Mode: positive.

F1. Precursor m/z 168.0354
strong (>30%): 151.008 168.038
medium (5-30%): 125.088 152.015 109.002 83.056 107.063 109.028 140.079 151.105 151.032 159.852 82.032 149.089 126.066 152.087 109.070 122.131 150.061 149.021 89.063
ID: Mass differences fit NH3 to 151.008. No formula scored well. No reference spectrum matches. It comes off at 438 s.

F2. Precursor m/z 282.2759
strong (>30%): 282.278 [C18H36NO+ (precursor)]
medium (5-30%): 247.241 [C18H31+ (loss of H2O + NH3)] 265.251 [C18H33O+ (loss of NH3)] 97.103 83.087 [C6H11+] 135.115 [C10H15+] 111.118 [C8H15+] 149.131 [C11H17+] 121.101 [C9H13+] 100.076 [C5H10NO+] 109.101 [C8H13+] 95.086 [C7H11+] 163.146 128.108 [C7H14NO+] 97.066 [C6H9O+] 111.081 [C7H11O+] 248.243 156.138 [C9H18NO+] 125.133 [C9H17+] 142.122 [C8H16NO+] 139.111 [C9H15O+] 114.090 [C6H12NO+] 184.169 [C11H22NO+ (loss of C7H14)] 123.117 [C9H15+]
weak (<5%): 125.098 [C8H13O+] 266.254 81.073 177.166
ID: Tentatively the lipid FA 18:1 amide (C18H35NO, [M+H]+). Confidence 0.62. It comes off at 445 s.

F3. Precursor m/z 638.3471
strong (>30%): 355.171 [C18H27O7+] 325.161
medium (5-30%): 521.272 [C28H41O9+] 354.176 [C14H28NO9+] 107.050 [C7H7O+] 356.175 337.160 149.096 [C10H13O+] 293.152 [C20H21O2+] 327.176 265.158 [C19H21O+] 326.171 309.165 [C24H21+] 275.141 [C20H19O+] 247.146 [C19H19+] 522.276 324.164 [C13H26NO8+] 311.167 338.165 233.096 [C17H13O+] 121.102 [C9H13+] 167.107 [C10H15O2+] 319.148 [C25H19+] 336.161
weak (<5%): 328.179 107.085 [C8H11+] 237.163 [C18H21+] 520.277 [C24H42NO11+]
ID: Ion formula probably C33H52NO11+. A better scan would help confirm this. Confidence 0.54. It comes off at 447 s.

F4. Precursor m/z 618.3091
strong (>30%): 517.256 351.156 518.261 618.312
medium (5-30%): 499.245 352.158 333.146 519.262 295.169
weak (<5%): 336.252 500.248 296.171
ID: Formula candidates: C33H48NO8S+ (100% of fragment height). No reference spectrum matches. It comes off at 447 s.

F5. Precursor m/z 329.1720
strong (>30%): 311.162 [C20H23O3+ (loss of H2O)] 329.173 [C20H25O4+ (precursor)] 265.158 [C19H21O+ (loss of CH2O2 + H2O)] 293.150 [C20H21O2+ (loss of 2 H2O)] 283.171 [C19H23O2+ (loss of CH2O2)] 207.106
medium (5-30%): 161.093 247.149 [C19H19+ (loss of CH6O4)] 81.072 223.112 [C16H15O+] 107.086 [C8H11+] 143.087 237.161 [C18H21+ (loss of C2H4O4)] 171.079 [C12H11O+] 211.105 105.071 [C8H9+] 133.066 [C9H9O+] 123.046 195.114 [C15H15+] 225.122 275.145 [C20H19O+ (loss of 3 H2O)] 255.170 312.170 169.099 [C13H13+] 223.144 215.107 [C14H15O2+] 135.080 [C9H11O+] 313.180
ID: Ion formula probably C20H25O4+. Confidence 0.60. It comes off at 450 s.

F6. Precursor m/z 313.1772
strong (>30%): 313.179 [C20H25O3+ (precursor)]
medium (5-30%): 295.168 [C20H23O2+ (loss of H2O)] 267.172 [C19H23O+ (loss of CH2O2)] 123.080 [C8H11O+] 225.126 [C16H17O+ (loss of C4H8O2)] 207.115 [C16H15+] 171.080 [C12H11O+] 253.120 [C17H17O2+ (loss of C3H8O)]
weak (<5%): 163.111 [C11H15O+] 285.183 [C19H25O2+ (loss of CO)] 217.121 [C14H17O2+ (loss of C6H8O)] 277.157 [C20H21O+ (loss of 2 H2O)] 296.170 191.105 [C12H15O2+] 211.110 [C15H15O+] 249.162 [C19H21+ (loss of CH2O2 + H2O)] 197.131 [C15H17+] 199.111 [C14H15O+] 123.044 [C7H7O2+] 121.065 [C8H9O+] 171.115 [C13H15+] 173.096 [C12H13O+] 209.130 [C16H17+] 145.100 [C11H13+] 239.178 [C18H23+ (loss of C2H2O3)] 183.114 235.111 [C17H15O+ (loss of C3H10O2)] 161.094 [C11H13O+]
ID: Ion formula probably C20H25O3+. A better scan would help confirm this. Confidence 0.86. It comes off at 454 s.

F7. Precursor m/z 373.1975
strong (>30%): 313.179 [C20H25O3+ (loss of C2H4O2)] 217.121 [C14H17O2+] 295.168 [C20H23O2+ (loss of C2H6O3)]
medium (5-30%): 314.181 199.111 [C14H15O+] 267.172 [C19H23O+] 296.170 355.188 [C22H27O4+ (loss of H2O)] 123.080 [C8H11O+] 277.156 [C20H21O+ (loss of C2H8O4)] 253.120 [C17H17O2+] 218.125 225.126 [C16H17O+] 189.127 [C13H17O+] 171.116 [C13H15+] 149.094 [C10H13O+] 123.043 [C7H7O2+]
weak (<5%): 177.089 [C11H13O2+] 133.100 [C10H13+] 191.142 163.112 159.080 135.080 107.086 373.201 [C22H29O5+ (precursor)] 173.131 211.110 249.162
ID: Ion formula probably C22H29O5+. Confidence 0.55. It comes off at 455 s.

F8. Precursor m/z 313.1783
strong (>30%): 313.180 [C20H25O3+ (precursor)]
medium (5-30%): 295.167 [C20H23O2+ (loss of H2O)] 267.173 [C19H23O+ (loss of CH2O2)] 225.126 [C16H17O+ (loss of C4H8O2)] 123.080 [C8H11O+] 207.115 [C16H15+] 171.079 [C12H11O+]
weak (<5%): 253.121 [C17H17O2+ (loss of C3H8O)] 163.111 [C11H15O+] 217.121 [C14H17O2+ (loss of C6H8O)] 277.157 [C20H21O+ (loss of 2 H2O)] 285.182 [C19H25O2+ (loss of CO)] 296.171 211.111 [C15H15O+] 123.044 [C7H7O2+] 191.105 [C12H15O2+] 199.110 [C14H15O+] 197.131 [C15H17+] 249.162 [C19H21+ (loss of CH2O2 + H2O)] 121.065 [C8H9O+] 173.095 [C12H13O+] 209.131 [C16H17+] 235.110 [C17H15O+ (loss of C3H10O2)] 183.116 [C14H15+] 145.100 [C11H13+] 161.095 [C11H13O+] 212.117 213.126 [C15H17O+]
ID: Ion formula probably C20H25O3+. A better scan would help confirm this. Confidence 0.85. It comes off at 455 s.

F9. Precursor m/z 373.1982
strong (>30%): 313.179 [C20H25O3+ (loss of C2H4O2)] 295.168 [C20H23O2+ (loss of C2H6O3)] 217.121 [C14H17O2+]
medium (5-30%): 314.181 199.111 [C14H15O+] 355.189 [C22H27O4+ (loss of H2O)] 267.172 [C19H23O+] 296.171 253.120 [C17H17O2+] 225.127 [C16H17O+] 123.081 [C8H11O+] 149.095 [C10H13O+] 218.123 189.127 [C13H17O+] 277.156 [C20H21O+ (loss of C2H8O4)] 123.044 [C7H7O2+]
weak (<5%): 171.116 [C13H15+] 177.090 [C11H13O2+] 133.101 [C10H13+] 249.164 191.142 211.110 373.201 [C22H29O5+ (precursor)] 159.081 173.131 255.136 135.080 145.100
ID: Ion formula probably C22H29O5+. Confidence 0.55. It comes off at 456 s.

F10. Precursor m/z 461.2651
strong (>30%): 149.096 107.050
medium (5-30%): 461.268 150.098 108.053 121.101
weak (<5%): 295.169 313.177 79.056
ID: Formula candidates: C25H37N2O6+ (96% of fragment height). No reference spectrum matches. It comes off at 456 s.

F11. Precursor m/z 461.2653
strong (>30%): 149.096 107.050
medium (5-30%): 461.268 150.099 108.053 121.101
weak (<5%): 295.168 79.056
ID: Formula candidates: C25H37N2O6+ (93% of fragment height). Top candidate: [M+H]+ of C25H36N2O6. Assuming C25H37N2O6+: main product ions: 295.168 C20H23O2+, 149.096 C10H13O+, 121.101 C9H13+, 107.050 C7H7O+. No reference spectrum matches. It comes off at 457 s.

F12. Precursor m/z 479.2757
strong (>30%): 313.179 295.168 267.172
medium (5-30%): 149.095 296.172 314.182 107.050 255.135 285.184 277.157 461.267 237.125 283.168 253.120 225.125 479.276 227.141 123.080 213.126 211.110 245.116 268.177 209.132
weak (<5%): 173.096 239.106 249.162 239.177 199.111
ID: Mass differences fit H2O to 461.267. Formula candidates: C23H44O8P+ (100% of fragment height). Top candidate: [M+H]+ of C23H43O8P. Assuming C23H44O8P+: assigned ions: 461.267 C23H42O7P+, 295.168 C13H28O5P+, 285.184 C12H30O5P+, 283.168 C12H28O5P+, 277.157 C13H26O4P+, 267.172 C12H28O4P+, 173.096 C12H13O+, 149.095 C10H13O+, 123.080 C8H11O+, 107.050 C7H7O+. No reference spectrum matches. It comes off at 458 s.

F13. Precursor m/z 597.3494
strong (>30%): 311.161 [C20H23O3+] 293.151 [C20H21O2+] 149.095 [C10H13O+] 107.049 [C7H7O+] 265.158 [C19H21O+] 294.157 312.164 283.170 [C19H23O2+]
medium (5-30%): 161.094 [C11H13O+] 399.216 [C24H31O5+] 459.238 [C26H35O7+] 295.167 [C20H23O2+] 313.177 [C20H25O3+] 195.118 [C15H15+] 189.088 201.090 [C13H13O2+] 247.145 [C19H19+] 329.173 [C20H25O4+] 207.100 [C12H15O3+] 83.050 [C5H7O+] 223.111 [C16H15O+] 237.163 [C18H21+] 266.158 227.107 [C15H15O2+] 275.141 [C20H19O+] 199.110 [C14H15O+] 267.167 249.160 [C19H21+]
ID: Ion formula probably C35H49O8+. A better scan would help confirm this. Confidence 0.58. It comes off at 459 s.

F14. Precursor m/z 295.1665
strong (>30%): 295.168 [C20H23O2+ (precursor)] 267.172 [C19H23O+ (loss of CO)]
medium (5-30%): 277.158 [C20H21O+ (loss of H2O)] 225.126 [C16H17O+ (loss of C4H6O)] 253.121 [C17H17O2+ (loss of C3H6)] 211.111 [C15H15O+ (loss of C5H8O)] 249.162 [C19H21+ (loss of CH2O2)] 207.115 [C16H15+ (loss of C4H8O2)] 268.174 135.080 [C9H11O+] 199.111 [C14H15O+ (loss of C6H8O)] 173.095 [C12H13O+]
weak (<5%): 239.105 [C16H15O2+ (loss of C4H8)] 183.115 [C14H15+] 171.079 [C12H11O+] 197.093 237.125 [C17H17O+ (loss of C3H6O)] 212.115 239.141 [C17H19O+ (loss of C3H4O)] 145.100 [C11H13+] 239.176 [C18H23+ (loss of C2O2)] 173.132 [C13H17+] 259.145 [C20H19+ (loss of 2 H2O)] 235.112 [C17H15O+ (loss of C3H8O)] 159.080 [C11H11O+] 123.079 [C8H11O+] 171.114 278.162
ID: Ion formula probably C20H23O2+. A better scan would help confirm this. Confidence 0.77. It comes off at 459 s.

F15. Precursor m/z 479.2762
strong (>30%): 313.179 [C20H25O3+] 295.168 [C20H23O2+] 267.173 [C19H23O+]
medium (5-30%): 149.096 [C10H13O+] 314.182 296.171 107.049 [C7H7O+] 255.136 [C17H19O2+] 277.157 [C20H21O+] 285.182 [C19H25O2+] 461.267 [C30H37O4+ (loss of H2O)] 283.167 [C19H23O2+] 253.121 [C17H17O2+] 479.278 [C30H39O5+ (precursor)] 237.128 [C17H17O+] 225.126 [C16H17O+] 213.126 [C15H17O+] 227.142 [C16H19O+] 123.080 [C8H11O+] 211.110 [C15H15O+] 268.176
weak (<5%): 239.179 [C18H23+] 245.116 [C15H17O3+] 249.163 [C19H21+] 235.110 [C17H15O+] 173.095 [C12H13O+] 239.106 [C16H15O2+] 209.131 [C16H17+]
ID: Ion formula probably C30H39O5+. A better scan would help confirm this. Confidence 0.79. It comes off at 460 s.

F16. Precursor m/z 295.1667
strong (>30%): 295.168 [C20H23O2+ (precursor)] 267.173 [C19H23O+ (loss of CO)]
medium (5-30%): 277.158 [C20H21O+ (loss of H2O)] 225.126 [C16H17O+ (loss of C4H6O)] 253.119 [C17H17O2+ (loss of C3H6)] 211.111 [C15H15O+ (loss of C5H8O)] 268.175 249.161 [C19H21+ (loss of CH2O2)] 239.103 199.108 207.116 [C16H15+ (loss of C4H8O2)] 171.115 [C13H15+]
weak (<5%): 135.080 [C9H11O+] 193.099 [C15H13+] 183.114 239.174 235.109 [C17H15O+ (loss of C3H8O)] 197.095 [C14H13O+ (loss of C6H10O)] 278.162 212.118 173.093 171.077 262.133 209.130 [C16H17+ (loss of C4H6O2)] 173.132 [C13H17+] 123.078 [C8H11O+] 253.158 [C18H21O+ (loss of C2H2O)] 201.088
ID: Ion formula probably C20H23O2+. A better scan would help confirm this. Confidence 0.83. It comes off at 460 s.

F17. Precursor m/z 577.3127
strong (>30%): 149.096 [C10H13O+] 293.151 [C20H21O2+] 577.315 [C35H45O7+ (precursor)] 107.049 [C7H7O+] 311.162 [C20H23O3+]
medium (5-30%): 265.158 [C19H21O+] 227.105 [C15H15O2+] 294.156 275.137 499.273 [C29H39O7+ (loss of C6H6)] 283.168 [C19H23O2+] 247.146 [C19H19+] 83.051 312.167 237.162 [C18H21+] 150.099 439.245 [C27H35O5+] 201.090 [C13H13O2+] 195.115 [C15H15+] 223.110 [C16H15O+] 477.261 [C30H37O5+] 459.245 197.129 297.184 [C20H25O2+] 411.217 [C25H31O5+] 266.163 267.172 [C19H23O+] 267.138 [C18H19O2+]
ID: Tentatively CC=C(C)C(=O)OCC1(C)C2CC(C)C34C=C(C)C(OC(=O)C=CC=CC=CCCC)C3(O)C(O)C(CO)=CC(C4=O)C21 or a related isomer (C35H46O8, [M+H-H2O]+). Likely class: Prenol lipids. Confidence 0.50. It comes off at 463 s.

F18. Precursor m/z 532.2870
strong (>30%): 295.168 [C20H23O2+]
medium (5-30%): 296.171 267.174 [C19H23O+] 313.176 [C20H25O3+] 277.158 [C20H21O+] 337.180 [C22H25O3+] 355.189 [C22H27O4+] 161.059 [C10H9O2+] 239.141 [C17H19O+] 268.179 249.160 237.126 [C17H17O+] 327.194 [C21H27O3+] 83.051 [C5H7O+]
weak (<5%): 253.122 [C17H17O2+] 239.104 [C16H15O2+] 314.180 395.224 207.112 199.113 338.186 297.174 225.131 222.132 189.093 356.193 201.088 211.106
ID: Ion formula probably C29H42NO8+. Another ion of the same compound would help confirm this. Confidence 0.60. It comes off at 463 s.

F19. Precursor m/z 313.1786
strong (>30%): 313.179 [C20H25O3+ (precursor)]
medium (5-30%): 295.168 [C20H23O2+ (loss of H2O)] 267.172 [C19H23O+ (loss of CH2O2)] 225.125 [C16H17O+ (loss of C4H8O2)] 123.080 [C8H11O+] 207.116 [C16H15+] 163.111 [C11H15O+] 285.184 [C19H25O2+ (loss of CO)] 191.105 [C12H15O2+] 171.079 [C12H11O+] 277.157 [C20H21O+ (loss of 2 H2O)] 253.121 [C17H17O2+ (loss of C3H8O)]
weak (<5%): 211.110 [C15H15O+] 217.121 [C14H17O2+ (loss of C6H8O)] 197.131 [C15H17+] 296.169 199.112 [C14H15O+] 123.044 [C7H7O2+] 249.164 [C19H21+ (loss of CH2O2 + H2O)] 121.064 [C8H9O+] 239.177 [C18H23+ (loss of C2H2O3)] 161.097 [C11H13O+] 209.130 [C16H17+] 183.116 [C14H15+] 213.125 [C15H17O+] 173.095 [C12H13O+] 235.111 [C17H15O+ (loss of C3H10O2)] 212.116
ID: Ion formula probably C20H25O3+. A better scan would help confirm this. Confidence 0.71. It comes off at 464 s.

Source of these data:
Source given for the study: eudicotyledons
MS platform: Maxis II q-TOF
Preparation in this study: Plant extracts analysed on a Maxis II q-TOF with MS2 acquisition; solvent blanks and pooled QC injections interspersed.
Data set: Various plant parts
Repository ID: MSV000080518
